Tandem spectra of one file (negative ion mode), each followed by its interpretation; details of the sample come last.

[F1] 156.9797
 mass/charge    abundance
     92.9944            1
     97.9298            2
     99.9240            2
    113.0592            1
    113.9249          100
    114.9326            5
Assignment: Reads as inorganic or metal-containing ion. Retention 10.7 min. Collision energy 40.

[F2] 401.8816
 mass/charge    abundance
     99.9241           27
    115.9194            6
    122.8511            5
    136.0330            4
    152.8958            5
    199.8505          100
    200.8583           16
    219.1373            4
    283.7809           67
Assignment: Reads as inorganic or metal-containing ion. Retention 12.7 min. Collision energy 40.

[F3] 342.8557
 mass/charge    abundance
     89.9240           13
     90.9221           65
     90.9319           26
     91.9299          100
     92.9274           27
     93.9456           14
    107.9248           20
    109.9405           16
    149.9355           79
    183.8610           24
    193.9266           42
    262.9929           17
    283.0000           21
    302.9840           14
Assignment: Reads as inorganic or metal-containing ion. Retention 11.7 min. Collision energy 40.

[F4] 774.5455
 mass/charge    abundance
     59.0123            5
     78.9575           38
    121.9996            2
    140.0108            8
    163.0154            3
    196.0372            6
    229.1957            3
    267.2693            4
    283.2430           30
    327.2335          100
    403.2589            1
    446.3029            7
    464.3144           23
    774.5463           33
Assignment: A weak lead: PE O-40:7, C45H78NO7P, [M-H]-. Retention 10.7 min. Collision energy 40.
Annotated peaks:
  m/z 140.0108 C2H7NO4P-
  m/z 196.0372 C5H11NO5P-
  m/z 267.2693 C18H35O-
  m/z 283.2430 C21H31-
  m/z 327.2335 C22H31O2-
  m/z 446.3029 C23H45NO5P-
  m/z 464.3144 C23H47NO6P-
  m/z 774.5463 C45H77NO7P- precursor

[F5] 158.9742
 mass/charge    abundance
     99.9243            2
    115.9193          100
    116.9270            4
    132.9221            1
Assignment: Reads as inorganic or metal-containing ion. Retention 11.7 min. Collision energy 40.

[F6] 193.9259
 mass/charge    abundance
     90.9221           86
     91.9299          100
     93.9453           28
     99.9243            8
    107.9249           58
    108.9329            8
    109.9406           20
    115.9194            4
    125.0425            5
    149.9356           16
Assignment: Reads as inorganic or metal-containing ion. Retention 11.1 min. Collision energy 40.

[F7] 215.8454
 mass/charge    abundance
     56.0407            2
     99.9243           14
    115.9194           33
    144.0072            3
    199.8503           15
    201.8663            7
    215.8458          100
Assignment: Reads as inorganic or metal-containing ion. Retention 12.7 min. Collision energy 40.

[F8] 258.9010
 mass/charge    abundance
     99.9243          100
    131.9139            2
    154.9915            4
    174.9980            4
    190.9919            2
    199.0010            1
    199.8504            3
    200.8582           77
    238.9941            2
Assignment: Reads as inorganic or metal-containing ion. Retention 11.1 min. Collision energy 40.

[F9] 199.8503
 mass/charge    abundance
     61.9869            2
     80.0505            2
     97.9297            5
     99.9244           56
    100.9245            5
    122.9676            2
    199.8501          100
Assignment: Reads as inorganic or metal-containing ion. Retention 11.0 min. Collision energy 40.

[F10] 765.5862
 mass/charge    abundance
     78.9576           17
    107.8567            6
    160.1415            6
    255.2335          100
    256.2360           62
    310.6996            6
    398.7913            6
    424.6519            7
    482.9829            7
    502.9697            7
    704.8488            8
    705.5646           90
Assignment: Ion formula C41H83NO9P-; adduct and structure open. What was isolated is the M+1 isotope of that ion. Retention 10.5 min. Collision energy 40.

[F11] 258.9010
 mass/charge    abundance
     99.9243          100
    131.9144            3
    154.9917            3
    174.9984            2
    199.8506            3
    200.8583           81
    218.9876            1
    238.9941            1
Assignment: Reads as inorganic or metal-containing ion. Retention 12.8 min. Collision energy 40.

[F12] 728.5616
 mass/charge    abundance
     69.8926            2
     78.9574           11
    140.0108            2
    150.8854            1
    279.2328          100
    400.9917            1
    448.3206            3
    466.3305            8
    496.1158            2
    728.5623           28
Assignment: C41H79NO7P-; most likely C41H80NO7P as [M-H]-. No structure assigned. Likely class: Glycerophospholipids. Retention 12.7 min. Collision energy 40.
Annotated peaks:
  m/z 279.2328 C18H31O2-
  m/z 466.3305 C23H49NO6P-
  m/z 728.5623 C41H79NO7P- precursor

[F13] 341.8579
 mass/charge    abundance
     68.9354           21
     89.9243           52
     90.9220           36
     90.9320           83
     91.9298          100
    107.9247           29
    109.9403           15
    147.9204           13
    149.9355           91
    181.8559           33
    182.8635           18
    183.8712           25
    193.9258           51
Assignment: Reads as inorganic or metal-containing ion. Retention 11.9 min. Collision energy 40.

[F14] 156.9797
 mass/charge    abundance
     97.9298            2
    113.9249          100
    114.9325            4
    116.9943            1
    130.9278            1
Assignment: Reads as inorganic or metal-containing ion. This scan alone may not settle the call. Retention 11.6 min. Collision energy 40.

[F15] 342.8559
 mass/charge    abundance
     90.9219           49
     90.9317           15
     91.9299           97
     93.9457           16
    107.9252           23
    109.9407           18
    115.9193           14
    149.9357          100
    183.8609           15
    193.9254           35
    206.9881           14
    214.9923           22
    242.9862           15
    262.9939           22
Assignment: Reads as inorganic or metal-containing ion. Retention 10.9 min. Collision energy 40.

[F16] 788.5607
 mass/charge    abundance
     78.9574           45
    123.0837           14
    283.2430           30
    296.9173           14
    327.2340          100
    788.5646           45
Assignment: Tentative composition C46H79NO7P-. Retention 11.6 min. Collision energy 40.

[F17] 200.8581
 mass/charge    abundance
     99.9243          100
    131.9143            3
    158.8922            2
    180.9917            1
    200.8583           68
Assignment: Reads as inorganic or metal-containing ion. Retention 12.7 min. Collision energy 40.

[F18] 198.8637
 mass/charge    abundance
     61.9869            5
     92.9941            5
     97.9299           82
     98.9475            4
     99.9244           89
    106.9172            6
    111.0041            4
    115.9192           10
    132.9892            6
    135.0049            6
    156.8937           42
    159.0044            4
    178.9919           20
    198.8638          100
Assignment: Reads as inorganic or metal-containing ion. Retention 10.9 min. Collision energy 40.

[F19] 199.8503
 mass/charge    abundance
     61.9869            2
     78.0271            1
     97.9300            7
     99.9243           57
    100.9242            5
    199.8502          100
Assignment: Reads as inorganic or metal-containing ion. Retention 12.7 min. Collision energy 40.

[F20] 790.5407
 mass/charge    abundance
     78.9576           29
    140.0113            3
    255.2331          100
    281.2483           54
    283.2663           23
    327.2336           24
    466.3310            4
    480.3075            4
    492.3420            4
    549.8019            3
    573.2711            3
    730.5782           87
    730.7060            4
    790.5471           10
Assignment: C45H77NO8P-; most likely C45H78NO8P as [M-H]-. No structure assigned. Likely class: Glycerophospholipids. The spectrum may be mixed. Retention 10.9 min. Collision energy 40.
Annotated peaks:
  m/z 255.2331 C16H31O2-
  m/z 281.2483 C18H33O2-
  m/z 790.5471 C45H77NO8P- precursor
Ranked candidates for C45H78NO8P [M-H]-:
  PE-NMe2(22:6(4Z,7Z,10Z,13Z,16Z,19Z)/16:0), CCC=CCC=CCC=CCC=CCC=CCC=CCCC(=O)OCC(COP(=O)(O)OCCN(C)C)OC(=O)CCCCCCCCCCCCCCC (0.14)
  PE-NMe2(16:0/22:6(4Z,7Z,10Z,13Z,16Z,19Z)), CCC=CCC=CCC=CCC=CCC=CCC=CCCC(=O)OC(COC(=O)CCCCCCCCCCCCCCC)COP(=O)(O)OCCN(C)C (0.13)
  PE-NMe2(20:5(5Z,8Z,11Z,14Z,17Z)/18:1(9Z)), CCC=CCC=CCC=CCC=CCC=CCCCC(=O)OCC(COP(=O)(O)OCCN(C)C)OC(=O)CCCCCCCC=CCCCCCCCC (0.09)
  PE-NMe2(18:1(9Z)/20:5(5Z,8Z,11Z,14Z,17Z)), CCC=CCC=CCC=CCC=CCC=CCCCC(=O)OC(COC(=O)CCCCCCCC=CCCCCCCCC)COP(=O)(O)OCCN(C)C (0.07)
  not listed (0.57)

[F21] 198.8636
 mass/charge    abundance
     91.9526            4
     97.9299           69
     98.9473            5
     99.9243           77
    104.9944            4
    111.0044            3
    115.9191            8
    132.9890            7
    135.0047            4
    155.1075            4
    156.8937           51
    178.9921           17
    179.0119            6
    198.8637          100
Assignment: Reads as inorganic or metal-containing ion. Retention 11.4 min. Collision energy 40.

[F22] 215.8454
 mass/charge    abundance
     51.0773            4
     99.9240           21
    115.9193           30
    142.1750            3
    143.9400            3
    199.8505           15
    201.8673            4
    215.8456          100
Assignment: Reads as inorganic or metal-containing ion. Retention 11.1 min. Collision energy 40.

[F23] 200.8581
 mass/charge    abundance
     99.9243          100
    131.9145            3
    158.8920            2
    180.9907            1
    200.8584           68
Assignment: Reads as inorganic or metal-containing ion. Retention 11.0 min. Collision energy 40.

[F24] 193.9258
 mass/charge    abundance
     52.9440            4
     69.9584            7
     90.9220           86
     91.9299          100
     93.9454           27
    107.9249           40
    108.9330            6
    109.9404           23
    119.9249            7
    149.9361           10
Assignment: Reads as inorganic or metal-containing ion. Retention 12.0 min. Collision energy 40.

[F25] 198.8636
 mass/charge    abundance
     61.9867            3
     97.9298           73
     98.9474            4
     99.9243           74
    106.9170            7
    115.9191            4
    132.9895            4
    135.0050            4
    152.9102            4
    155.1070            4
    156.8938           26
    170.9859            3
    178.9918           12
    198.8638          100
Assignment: Reads as inorganic or metal-containing ion. Retention 12.8 min. Collision energy 40.

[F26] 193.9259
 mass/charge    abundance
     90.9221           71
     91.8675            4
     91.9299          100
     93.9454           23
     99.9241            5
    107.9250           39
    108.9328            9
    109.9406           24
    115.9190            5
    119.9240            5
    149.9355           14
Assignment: Reads as inorganic or metal-containing ion. Retention 12.5 min. Collision energy 40.

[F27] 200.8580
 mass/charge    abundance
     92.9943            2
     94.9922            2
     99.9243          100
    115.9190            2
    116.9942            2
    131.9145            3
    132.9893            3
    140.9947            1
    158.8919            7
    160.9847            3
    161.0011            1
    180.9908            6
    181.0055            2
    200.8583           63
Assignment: Reads as inorganic or metal-containing ion. Retention 11.7 min. Collision energy 40.

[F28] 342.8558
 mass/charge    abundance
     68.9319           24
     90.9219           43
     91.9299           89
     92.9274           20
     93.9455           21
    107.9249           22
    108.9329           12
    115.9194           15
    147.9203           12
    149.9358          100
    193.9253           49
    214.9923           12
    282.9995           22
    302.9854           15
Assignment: Reads as inorganic or metal-containing ion. Retention 12.7 min. Collision energy 40.

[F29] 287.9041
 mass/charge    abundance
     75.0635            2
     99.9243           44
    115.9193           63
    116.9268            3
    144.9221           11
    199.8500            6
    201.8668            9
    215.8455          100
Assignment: Reads as inorganic or metal-containing ion. Retention 12.7 min. Collision energy 40.

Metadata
Organism or sample type: Mus musculus
Mass spectrometer: Thermo Q Exactive Plus Orbitrap
Study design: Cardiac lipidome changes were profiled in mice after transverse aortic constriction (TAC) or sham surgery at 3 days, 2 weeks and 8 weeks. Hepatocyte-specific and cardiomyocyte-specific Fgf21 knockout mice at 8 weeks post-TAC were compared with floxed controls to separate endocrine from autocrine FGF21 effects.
Treatment: sham surgery (control)
Time: 3 days post-surgery
Genotype: Fgf21 floxed control (wild type)
Material: heart
Method: negative ion mode, reversed phase C18
Project: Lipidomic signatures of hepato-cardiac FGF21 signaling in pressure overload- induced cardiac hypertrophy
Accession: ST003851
